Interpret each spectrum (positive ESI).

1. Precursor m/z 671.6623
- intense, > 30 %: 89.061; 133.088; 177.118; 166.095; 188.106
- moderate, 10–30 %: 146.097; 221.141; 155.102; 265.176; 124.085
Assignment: By mass alone: 146.097 C10H12N+. Formula: undetermined. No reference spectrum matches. Observed at 247 s.

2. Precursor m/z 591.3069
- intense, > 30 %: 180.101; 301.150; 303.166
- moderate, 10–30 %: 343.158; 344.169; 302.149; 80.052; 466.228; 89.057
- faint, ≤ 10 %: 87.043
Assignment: By mass alone: 87.043 C4H7O2+. Formula: undetermined. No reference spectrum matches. Observed at 279 s.

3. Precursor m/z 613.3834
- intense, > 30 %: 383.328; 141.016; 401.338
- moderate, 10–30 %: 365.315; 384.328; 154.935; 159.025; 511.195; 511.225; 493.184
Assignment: Formula: undetermined. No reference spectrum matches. Observed at 288 s.

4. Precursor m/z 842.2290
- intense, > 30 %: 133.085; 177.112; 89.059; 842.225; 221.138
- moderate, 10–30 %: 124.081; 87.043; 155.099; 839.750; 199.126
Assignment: By mass alone: 89.059 C4H9O2+, 87.043 C4H7O2+. Often a marker: 89.059 (polyethylene glycol unit); isomers are possible. Formula: undetermined. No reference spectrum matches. Observed at 255 s.

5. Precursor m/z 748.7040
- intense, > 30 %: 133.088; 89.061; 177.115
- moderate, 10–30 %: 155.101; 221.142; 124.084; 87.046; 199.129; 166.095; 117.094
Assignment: By mass alone: 89.061 C4H9O2+. Often a marker: 89.061 (polyethylene glycol unit); isomers are possible. Formula: undetermined. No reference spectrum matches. Observed at 252 s.

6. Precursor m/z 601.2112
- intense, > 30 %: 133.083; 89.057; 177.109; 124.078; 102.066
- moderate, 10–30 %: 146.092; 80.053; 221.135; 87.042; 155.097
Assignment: By mass alone: 146.092 C5H12N3O2+, 102.066 C3H8N3O+. Formula: undetermined. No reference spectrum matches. Observed at 265 s.

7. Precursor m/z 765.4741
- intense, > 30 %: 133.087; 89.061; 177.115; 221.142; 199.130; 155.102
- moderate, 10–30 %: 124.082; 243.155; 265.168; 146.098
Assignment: By mass alone: 146.098 C10H12N+, 89.061 C4H9O2+. Often a marker: 89.061 (polyethylene glycol unit); isomers are possible. Formula: undetermined. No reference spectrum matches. Observed at 254 s.

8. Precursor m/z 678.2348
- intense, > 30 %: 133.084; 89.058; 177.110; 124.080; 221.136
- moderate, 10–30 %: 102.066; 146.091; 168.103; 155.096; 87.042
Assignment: By mass alone: 168.103 C9H14NO2+, 146.091 C5H12N3O2+. Formula: undetermined. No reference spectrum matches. Observed at 264 s.

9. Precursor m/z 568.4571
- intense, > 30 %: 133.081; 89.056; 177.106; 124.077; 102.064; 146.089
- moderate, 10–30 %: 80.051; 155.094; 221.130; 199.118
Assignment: Best ion formula, uncertain: C33H62NO6+. Much of the strong signal is not assigned to this ion. Observed at 262 s.

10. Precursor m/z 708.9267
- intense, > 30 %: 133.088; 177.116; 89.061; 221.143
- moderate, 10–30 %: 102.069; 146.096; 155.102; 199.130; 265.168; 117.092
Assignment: By mass alone: 146.096 C10H12N+, 117.092 C6H13O2+, 89.061 C4H9O2+. Often a marker: 89.061 (polyethylene glycol unit); isomers are possible. Formula: undetermined. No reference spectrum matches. Observed at 249 s.

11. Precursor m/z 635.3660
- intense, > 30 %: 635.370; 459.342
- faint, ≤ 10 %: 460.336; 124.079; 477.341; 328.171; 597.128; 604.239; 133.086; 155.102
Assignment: Formula: undetermined. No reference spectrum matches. Observed at 289 s.

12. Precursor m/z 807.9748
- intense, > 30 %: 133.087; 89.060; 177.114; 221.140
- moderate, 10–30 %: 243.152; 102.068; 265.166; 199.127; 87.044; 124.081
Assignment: By mass alone: 89.060 C4H9O2+, 87.044 C4H7O2+. Often a marker: 89.060 (polyethylene glycol unit); isomers are possible. Formula: undetermined. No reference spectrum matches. Observed at 255 s.

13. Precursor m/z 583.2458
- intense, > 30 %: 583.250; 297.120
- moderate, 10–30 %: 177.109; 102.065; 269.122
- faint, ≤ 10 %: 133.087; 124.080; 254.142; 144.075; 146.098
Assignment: By mass alone: 146.098 C10H12N+, 102.065 C3H8N3O+. Formula: undetermined. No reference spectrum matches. Observed at 280 s.

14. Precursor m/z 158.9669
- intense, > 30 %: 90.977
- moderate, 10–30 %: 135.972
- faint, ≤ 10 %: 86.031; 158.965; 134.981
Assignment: Likely inorganic or metal-containing ion. (p = 0.80). Observed at 544 s.

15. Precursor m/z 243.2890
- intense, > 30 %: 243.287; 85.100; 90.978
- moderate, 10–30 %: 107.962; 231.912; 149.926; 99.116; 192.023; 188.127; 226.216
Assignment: Formula: undetermined. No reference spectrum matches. Observed at 618 s.

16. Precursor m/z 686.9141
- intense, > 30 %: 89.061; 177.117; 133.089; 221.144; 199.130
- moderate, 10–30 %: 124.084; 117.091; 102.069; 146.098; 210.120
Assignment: By mass alone: 146.098 C10H12N+. Formula: undetermined. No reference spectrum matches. Observed at 247 s.

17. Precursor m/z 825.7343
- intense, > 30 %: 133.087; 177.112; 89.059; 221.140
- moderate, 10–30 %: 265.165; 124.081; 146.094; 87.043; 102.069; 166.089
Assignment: By mass alone: 89.059 C4H9O2+, 87.043 C4H7O2+. Often a marker: 89.059 (polyethylene glycol unit); isomers are possible. Formula: undetermined. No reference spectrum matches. Observed at 256 s.

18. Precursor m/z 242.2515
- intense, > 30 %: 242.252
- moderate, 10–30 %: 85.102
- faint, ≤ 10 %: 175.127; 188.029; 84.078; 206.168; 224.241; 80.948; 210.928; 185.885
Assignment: Precursor loses H2O to 224.241. Formula: undetermined. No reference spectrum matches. Observed at 442 s.

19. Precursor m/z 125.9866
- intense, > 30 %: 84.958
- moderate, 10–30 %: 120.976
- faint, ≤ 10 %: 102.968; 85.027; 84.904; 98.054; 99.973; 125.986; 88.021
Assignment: Reads as calcium adduct ion (CaC3H4NO2+). (p = 0.65). Observed at 285 s.

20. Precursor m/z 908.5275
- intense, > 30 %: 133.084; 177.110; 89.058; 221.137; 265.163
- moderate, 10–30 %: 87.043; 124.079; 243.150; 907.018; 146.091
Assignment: By mass alone: 87.043 C4H7O2+. Formula: undetermined. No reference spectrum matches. Observed at 259 s.

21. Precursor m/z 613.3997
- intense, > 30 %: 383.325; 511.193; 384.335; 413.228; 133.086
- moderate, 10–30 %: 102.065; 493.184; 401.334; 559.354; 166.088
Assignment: The ion is C33H57O10+. A better scan would help confirm this. Much of the strong signal is not assigned to this ion. Observed at 286 s.

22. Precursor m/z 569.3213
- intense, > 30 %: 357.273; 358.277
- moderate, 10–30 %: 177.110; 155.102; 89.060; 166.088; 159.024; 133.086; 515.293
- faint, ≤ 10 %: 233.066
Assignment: By mass alone: 89.060 C4H9O2+. Often a marker: 89.060 (polyethylene glycol unit); isomers are possible. Formula: undetermined. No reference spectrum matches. Observed at 274 s.

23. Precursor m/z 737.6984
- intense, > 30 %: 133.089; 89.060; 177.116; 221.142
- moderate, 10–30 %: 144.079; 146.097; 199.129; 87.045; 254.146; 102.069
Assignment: By mass alone: 146.097 C10H12N+, 89.060 C4H9O2+, 87.045 C4H7O2+. Often a marker: 89.060 (polyethylene glycol unit); isomers are possible. Formula: undetermined. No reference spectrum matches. Observed at 251 s.

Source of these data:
Sample origin: Homo sapiens
Acquired on: impact
Extract: ethanol-water (9:1)
Time: day 2
Clinical group: healthy
Material: feces
Method: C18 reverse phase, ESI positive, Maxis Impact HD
Study: Malawi Legume Study
Tags: Stool, metabolomics
